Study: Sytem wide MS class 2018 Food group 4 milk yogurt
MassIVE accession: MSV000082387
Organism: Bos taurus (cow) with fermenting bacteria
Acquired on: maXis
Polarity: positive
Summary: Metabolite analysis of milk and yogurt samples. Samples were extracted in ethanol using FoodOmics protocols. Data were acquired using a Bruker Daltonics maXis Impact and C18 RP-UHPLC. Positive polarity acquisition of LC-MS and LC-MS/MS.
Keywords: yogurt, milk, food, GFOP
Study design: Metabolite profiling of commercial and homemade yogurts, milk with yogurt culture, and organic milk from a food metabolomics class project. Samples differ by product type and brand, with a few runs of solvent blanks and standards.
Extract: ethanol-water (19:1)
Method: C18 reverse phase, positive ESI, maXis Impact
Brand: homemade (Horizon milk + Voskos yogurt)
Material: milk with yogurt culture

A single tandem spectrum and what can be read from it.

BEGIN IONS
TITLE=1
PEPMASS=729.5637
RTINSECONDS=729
265.251 2 C16H34NaO+
293.208 3 C16H30NaO3+
295.222 2
319.223 5 C18H32NaO3+
321.241 13 C18H34NaO3+
322.246 2
323.256 4 C18H36NaO3+
339.287 1 C19H40NaO3+
409.330 5
410.330 2
431.324 2
437.362 3
447.309 8 C25H44NaO5+
448.311 3
449.323 4 C25H46NaO5+
450.328 2
473.320 1
577.478 5
578.467 2
585.428 2
613.483 4 C37H66NaO5+
615.500 4 C39H67O5+
620.533 1
641.509 5
642.516 3
643.523 2
661.531 2
663.507 2
685.441 3
686.438 2
727.550 14
729.562 100 C43H78NaO7+ (precursor)
END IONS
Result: Best ion formula, uncertain: C43H78NaO7+. A better scan would help confirm this.
